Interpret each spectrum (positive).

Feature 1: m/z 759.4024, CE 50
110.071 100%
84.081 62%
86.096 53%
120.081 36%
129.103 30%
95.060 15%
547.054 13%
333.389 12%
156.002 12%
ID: Formula: undetermined. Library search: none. The spectrum may be mixed. Observed at 919 s.

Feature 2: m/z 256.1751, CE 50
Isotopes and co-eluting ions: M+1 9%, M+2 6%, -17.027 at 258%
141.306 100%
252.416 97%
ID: Composition C10H26NO6+; not identified further. Another ion of the same compound would help confirm this. Some main peaks are unassigned, so the spectrum may be mixed. Observed at 920 s.

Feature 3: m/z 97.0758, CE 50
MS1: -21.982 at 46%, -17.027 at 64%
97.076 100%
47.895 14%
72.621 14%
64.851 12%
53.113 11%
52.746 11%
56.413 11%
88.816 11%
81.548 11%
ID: Composition C5H9N2+; not identified further. This scan alone may not settle the call. Observed at 920 s.

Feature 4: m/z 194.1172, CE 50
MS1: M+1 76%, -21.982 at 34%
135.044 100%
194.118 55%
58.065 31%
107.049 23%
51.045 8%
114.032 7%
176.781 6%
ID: Losses from the precursor: C3H9N to 135.044. Formula: undetermined. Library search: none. Observed at 920 s.

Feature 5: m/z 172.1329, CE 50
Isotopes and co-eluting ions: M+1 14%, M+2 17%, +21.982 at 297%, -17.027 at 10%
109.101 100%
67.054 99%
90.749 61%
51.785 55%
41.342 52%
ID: Peaks explained: 109.101 C8H13+, 67.054 C5H7+. Composition C9H18NO2+; not identified further. Estimated probability 1.00. Observed at 920 s.

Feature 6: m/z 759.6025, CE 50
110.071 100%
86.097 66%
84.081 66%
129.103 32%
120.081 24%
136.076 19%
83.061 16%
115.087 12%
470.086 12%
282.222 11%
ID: Formula: undetermined. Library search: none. The spectrum may be mixed. Observed at 920 s.

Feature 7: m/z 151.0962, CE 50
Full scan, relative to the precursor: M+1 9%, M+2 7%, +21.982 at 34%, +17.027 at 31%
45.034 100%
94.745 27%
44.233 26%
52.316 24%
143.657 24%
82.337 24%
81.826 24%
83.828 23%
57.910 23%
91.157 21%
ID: Composition C6H15O4+; not identified further. Some main peaks are unassigned, so the spectrum may be mixed. Observed at 920 s.

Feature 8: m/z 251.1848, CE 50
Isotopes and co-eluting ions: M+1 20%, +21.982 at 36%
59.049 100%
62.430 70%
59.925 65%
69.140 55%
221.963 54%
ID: Tentative composition C12H27O5+. Some main peaks are unassigned, so the spectrum may be mixed. Observed at 920 s.

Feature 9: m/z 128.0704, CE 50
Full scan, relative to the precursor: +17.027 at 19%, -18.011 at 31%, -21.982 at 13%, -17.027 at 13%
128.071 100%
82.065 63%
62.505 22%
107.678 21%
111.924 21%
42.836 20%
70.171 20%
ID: Losses from the precursor: CH2O2 to 82.065. Composition C6H10NO2+; not identified further. This scan alone may not settle the call. Observed at 921 s.

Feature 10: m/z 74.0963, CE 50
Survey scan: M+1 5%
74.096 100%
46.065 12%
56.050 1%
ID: Losses from the precursor: C2H4 to 46.065. Composition C4H12N+; not identified further. Likely class: Organonitrogen compounds. Possibly formed in the source. Estimated probability 1.00. Observed at 921 s.

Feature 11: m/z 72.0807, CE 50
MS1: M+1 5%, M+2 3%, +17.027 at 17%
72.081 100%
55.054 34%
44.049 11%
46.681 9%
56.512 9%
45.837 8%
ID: Losses from the precursor: NH3 to 55.054, C2H4 to 44.049. Likely formula C4H9N ([M+H]+, ion C4H10N+). Estimated probability 0.88. Observed at 921 s.
Chance of each structure: 22% Pyrrolidine, C1CCNC1 as [M+H]+ | 3% 1-aminobutan-2-ol, CCC(O)CN as [M+H-H2O]+ | 75% none of these

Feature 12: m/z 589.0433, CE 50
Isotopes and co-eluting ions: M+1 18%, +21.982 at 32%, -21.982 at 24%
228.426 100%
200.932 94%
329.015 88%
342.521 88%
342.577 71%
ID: Composition C15H24N2NaO17P2+; not identified further. This scan alone may not settle the call. Some main peaks are unassigned, so the spectrum may be mixed. Observed at 921 s.

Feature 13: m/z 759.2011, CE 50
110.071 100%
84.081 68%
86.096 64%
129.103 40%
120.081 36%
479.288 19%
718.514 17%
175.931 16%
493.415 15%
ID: Formula: undetermined. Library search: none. The spectrum may be mixed. Observed at 921 s.

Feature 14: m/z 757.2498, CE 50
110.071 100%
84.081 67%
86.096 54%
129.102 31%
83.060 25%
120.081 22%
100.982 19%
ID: Formula: undetermined. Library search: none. The spectrum may be mixed. Observed at 921 s.

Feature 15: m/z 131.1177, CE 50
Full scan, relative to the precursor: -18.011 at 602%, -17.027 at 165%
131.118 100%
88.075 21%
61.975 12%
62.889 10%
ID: Likely formula C6H14N2O ([M+H]+, ion C6H15N2O+). Observed at 921 s.

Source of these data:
Species: Homo sapiens (uninfected)
Mass spectrometer: Thermo Orbitrap Exploris 240
Run details: treatment: vehicle (DMSO); material: red blood cells; health: uninfected; time: 8 h; chromatography: HILIC; Atlantis Premier BEH Z-HILIC (100 x 2.1mm, 1.7um)
Title: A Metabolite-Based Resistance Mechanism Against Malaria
